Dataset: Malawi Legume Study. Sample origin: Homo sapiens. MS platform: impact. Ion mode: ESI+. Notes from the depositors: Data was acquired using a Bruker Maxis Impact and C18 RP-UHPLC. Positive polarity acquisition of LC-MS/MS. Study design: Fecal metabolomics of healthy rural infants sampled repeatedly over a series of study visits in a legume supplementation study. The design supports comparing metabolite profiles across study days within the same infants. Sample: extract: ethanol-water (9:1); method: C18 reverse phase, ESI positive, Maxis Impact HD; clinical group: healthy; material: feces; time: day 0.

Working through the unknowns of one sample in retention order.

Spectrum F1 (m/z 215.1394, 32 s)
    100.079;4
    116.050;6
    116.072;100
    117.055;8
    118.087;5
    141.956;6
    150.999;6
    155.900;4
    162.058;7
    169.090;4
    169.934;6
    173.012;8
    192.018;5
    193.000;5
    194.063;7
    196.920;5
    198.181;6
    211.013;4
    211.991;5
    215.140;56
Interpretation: Best ion formula, uncertain: C10H19N2O3+.
Ranked candidates for C10H18N2O3 [M+H]+: 0.20 Valylproline, CC(C)C(N)C(=O)N1CCCC1C(=O)O | 0.80 something else

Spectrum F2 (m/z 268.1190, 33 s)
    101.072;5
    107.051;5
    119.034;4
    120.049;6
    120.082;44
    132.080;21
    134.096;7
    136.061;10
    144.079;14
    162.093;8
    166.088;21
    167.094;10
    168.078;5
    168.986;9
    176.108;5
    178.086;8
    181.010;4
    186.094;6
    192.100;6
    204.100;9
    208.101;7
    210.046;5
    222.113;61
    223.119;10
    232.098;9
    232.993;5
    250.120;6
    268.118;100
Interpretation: Losses from the precursor: 2 H2O to 232.098, CH2O2 to 222.113. Ion C13H18NO5+, likely [M+H]+ of C13H17NO5; structure open. Likely class: Carboxylic acids and derivatives.

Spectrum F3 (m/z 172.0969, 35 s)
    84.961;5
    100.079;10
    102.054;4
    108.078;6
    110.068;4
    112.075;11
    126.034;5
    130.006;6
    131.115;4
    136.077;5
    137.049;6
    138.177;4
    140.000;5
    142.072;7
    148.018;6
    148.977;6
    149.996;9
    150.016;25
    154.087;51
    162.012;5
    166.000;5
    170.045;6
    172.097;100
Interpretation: Losses from the precursor: H2O to 154.087, C2H4O2 to 112.075. Ion C8H14NO3+, likely [M+H]+ of C8H13NO3; structure open.

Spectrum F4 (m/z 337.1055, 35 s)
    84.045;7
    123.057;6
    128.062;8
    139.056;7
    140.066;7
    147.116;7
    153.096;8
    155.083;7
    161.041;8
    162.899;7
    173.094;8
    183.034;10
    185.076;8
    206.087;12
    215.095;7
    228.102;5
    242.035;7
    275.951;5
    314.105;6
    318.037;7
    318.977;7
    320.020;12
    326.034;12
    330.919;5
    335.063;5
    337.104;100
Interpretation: The ion is C18H18NaO5+. This ion alone may not settle the call.

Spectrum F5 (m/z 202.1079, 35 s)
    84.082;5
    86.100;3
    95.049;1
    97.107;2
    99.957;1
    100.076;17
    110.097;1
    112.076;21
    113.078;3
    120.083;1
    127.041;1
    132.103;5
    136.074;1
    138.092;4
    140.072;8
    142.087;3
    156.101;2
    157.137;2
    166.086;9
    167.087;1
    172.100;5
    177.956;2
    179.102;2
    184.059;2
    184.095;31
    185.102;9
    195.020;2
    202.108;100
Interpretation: Losses from the precursor: 2 H2O to 166.086, C2H4O2 to 142.087, CH2O2 + H2O to 138.092. Ion C9H16NO4+, likely [M+H]+ of C9H15NO4; structure open.

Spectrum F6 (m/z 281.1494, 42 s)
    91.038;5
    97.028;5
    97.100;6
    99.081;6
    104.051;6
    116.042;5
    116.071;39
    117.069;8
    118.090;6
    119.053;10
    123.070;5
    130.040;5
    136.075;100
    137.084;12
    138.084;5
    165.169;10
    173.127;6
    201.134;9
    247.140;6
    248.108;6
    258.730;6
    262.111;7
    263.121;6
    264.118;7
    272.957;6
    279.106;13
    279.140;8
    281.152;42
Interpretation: Ion C14H21N2O4+, likely [M+H]+ of C14H20N2O4; structure open.
Ranked candidates for C14H20N2O4 [M+H]+: 0.06 Tyrosyl-Valine, CC(C)C(NC(=O)C(N)Cc1ccc(O)cc1)C(=O)O | 0.06 CCCC(NC(=O)C(N)Cc1ccc(O)cc1)C(=O)O (in silico) | 0.88 something else

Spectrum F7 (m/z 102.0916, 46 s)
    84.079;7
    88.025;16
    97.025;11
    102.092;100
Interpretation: Best ion formula, uncertain: C5H12NO+.

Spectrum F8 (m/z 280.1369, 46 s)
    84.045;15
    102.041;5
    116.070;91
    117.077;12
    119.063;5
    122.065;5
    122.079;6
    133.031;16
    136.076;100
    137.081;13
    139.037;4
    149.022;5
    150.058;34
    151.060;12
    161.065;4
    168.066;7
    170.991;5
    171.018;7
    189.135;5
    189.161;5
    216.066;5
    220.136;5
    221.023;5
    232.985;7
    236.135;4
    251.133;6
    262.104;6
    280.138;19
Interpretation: By mass alone: 116.070 C5H10NO2+, 84.045 C4H6NO+. Candidate ion formulas, none certain: C15H22NO2S+ (score 0.63, explains 59%). The first would be C15H21NO2S as [M+H]+.

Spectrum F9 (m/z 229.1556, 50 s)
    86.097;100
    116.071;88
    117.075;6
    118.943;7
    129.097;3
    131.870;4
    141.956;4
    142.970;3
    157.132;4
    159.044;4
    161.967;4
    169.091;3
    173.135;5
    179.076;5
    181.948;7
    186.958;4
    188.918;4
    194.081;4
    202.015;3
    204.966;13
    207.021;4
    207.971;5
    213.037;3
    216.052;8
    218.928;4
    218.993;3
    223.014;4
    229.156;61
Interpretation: Ion C11H21N2O3+, likely [M+H]+ of C11H20N2O3; structure open. Likely class: Carboxylic acids and derivatives.
Ranked candidates for C11H20N2O3 [M+H]+: 0.20 H-Ile-Pro-OH, CCC(C)C(N)C(=O)N1CCCC1C(=O)O | 0.16 Leucylproline, CC(C)CC(N)C(=O)N1CCCC1C(=O)O | 0.64 something else

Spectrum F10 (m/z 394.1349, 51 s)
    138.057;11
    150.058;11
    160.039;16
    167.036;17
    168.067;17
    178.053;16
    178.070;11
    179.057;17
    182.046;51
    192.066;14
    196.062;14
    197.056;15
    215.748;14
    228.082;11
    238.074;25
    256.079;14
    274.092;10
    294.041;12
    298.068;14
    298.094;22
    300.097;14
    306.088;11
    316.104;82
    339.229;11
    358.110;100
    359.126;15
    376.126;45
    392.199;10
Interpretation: Losses from the precursor: H2O to 376.126. Best ion formula, uncertain: C15H24NO11+.
Ranked candidates for C15H23NO11 [M+H]+: 0.22 CC(=O)NC(C(O)CC(=O)C(=O)O)C(O)C(O)C(COC(C)=O)OC(C)=O | 0.06 CC(=O)NC(C(O)CC(=O)C(=O)O)C(O)C(OC(C)=O)C(O)COC(C)=O | 0.05 CC(=O)NC1C(O)CC(O)(C(=O)O)OC1C(OC(C)=O)C(O)COC(C)=O | 0.67 something else

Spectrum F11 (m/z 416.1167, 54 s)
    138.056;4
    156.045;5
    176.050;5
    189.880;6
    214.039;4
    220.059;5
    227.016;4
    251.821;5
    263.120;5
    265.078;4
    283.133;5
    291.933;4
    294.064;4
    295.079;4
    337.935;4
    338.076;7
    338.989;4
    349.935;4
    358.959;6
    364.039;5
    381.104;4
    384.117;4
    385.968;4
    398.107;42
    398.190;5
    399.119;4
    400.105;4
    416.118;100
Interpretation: Losses from the precursor: H2O to 398.107. Best ion formula, uncertain: C15H23NNaO11+. This ion alone may not settle the call.

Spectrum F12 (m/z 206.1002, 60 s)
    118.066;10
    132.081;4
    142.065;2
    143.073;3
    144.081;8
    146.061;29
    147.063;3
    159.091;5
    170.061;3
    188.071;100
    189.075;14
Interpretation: By mass alone: 144.081 C10H10N+, 118.066 C8H8N+.

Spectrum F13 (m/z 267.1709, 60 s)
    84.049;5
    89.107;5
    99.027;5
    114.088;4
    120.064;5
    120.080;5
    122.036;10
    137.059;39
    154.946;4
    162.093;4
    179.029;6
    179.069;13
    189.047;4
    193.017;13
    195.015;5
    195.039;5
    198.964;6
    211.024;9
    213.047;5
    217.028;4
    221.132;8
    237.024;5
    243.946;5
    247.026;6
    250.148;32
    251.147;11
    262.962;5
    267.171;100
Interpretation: Ion C14H23N2O3+, likely [M+H]+ of C14H22N2O3; structure open.

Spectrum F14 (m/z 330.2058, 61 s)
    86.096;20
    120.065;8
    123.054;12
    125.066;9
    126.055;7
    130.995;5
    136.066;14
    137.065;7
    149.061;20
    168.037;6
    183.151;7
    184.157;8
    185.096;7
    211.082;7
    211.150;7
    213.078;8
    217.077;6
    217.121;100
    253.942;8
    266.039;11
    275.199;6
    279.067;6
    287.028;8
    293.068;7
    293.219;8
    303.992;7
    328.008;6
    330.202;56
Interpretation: By mass alone: 120.065 C4H10NO3+, 86.096 C5H12N+. Often a marker: 86.096 (leucine or isoleucine immonium); isomers are possible.

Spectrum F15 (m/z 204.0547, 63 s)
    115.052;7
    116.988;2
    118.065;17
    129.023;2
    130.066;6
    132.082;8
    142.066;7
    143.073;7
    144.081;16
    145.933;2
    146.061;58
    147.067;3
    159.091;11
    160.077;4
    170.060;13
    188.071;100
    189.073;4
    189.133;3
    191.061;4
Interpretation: Likely calcium adduct ion: CaC6H14NO4+.

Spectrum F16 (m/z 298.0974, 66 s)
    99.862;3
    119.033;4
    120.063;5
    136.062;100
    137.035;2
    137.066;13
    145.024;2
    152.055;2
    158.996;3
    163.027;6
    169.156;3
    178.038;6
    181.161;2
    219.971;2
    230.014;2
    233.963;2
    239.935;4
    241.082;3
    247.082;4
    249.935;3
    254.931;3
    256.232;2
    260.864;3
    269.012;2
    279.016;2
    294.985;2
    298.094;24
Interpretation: Tentatively 5'-methylthioadenosine, CSCC1OC(n2cnc3c(N)ncnc32)C(O)C1O (C11H15N5O3S, [M+H]+).
Ranked candidates for C11H15N5O3S [M+H]+: 0.68 5'-methylthioadenosine, CSCC1OC(n2cnc3c(N)ncnc32)C(O)C1O | 0.32 something else

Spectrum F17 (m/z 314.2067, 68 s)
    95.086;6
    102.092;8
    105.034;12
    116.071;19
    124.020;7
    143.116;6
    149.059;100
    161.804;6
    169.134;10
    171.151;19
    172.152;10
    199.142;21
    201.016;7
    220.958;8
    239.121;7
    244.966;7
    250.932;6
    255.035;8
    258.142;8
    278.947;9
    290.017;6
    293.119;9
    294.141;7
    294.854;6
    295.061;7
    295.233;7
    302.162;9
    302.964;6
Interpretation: By mass alone: 169.134 C9H17N2O+, 116.071 C5H10NO2+, 95.086 C7H11+.

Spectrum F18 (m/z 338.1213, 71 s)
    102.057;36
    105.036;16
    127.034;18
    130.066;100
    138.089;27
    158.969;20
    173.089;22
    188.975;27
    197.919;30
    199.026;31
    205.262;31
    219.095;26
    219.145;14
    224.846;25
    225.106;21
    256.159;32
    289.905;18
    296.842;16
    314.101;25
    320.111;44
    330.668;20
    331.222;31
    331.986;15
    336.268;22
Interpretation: Losses from the precursor: H2O to 320.111. By mass alone: 130.066 C9H8N+. Often a marker: 130.066 (indole methylene); isomers are possible.

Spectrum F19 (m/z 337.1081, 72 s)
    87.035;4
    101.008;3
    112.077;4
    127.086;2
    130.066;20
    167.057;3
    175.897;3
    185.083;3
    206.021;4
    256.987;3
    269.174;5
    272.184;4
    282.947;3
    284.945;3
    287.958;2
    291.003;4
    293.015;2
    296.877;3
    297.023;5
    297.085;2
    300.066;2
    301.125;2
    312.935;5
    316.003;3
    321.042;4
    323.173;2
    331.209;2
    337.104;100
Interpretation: By mass alone: 130.066 C9H8N+, 112.077 C6H10NO+. Often a marker: 130.066 (indole methylene); isomers are possible.
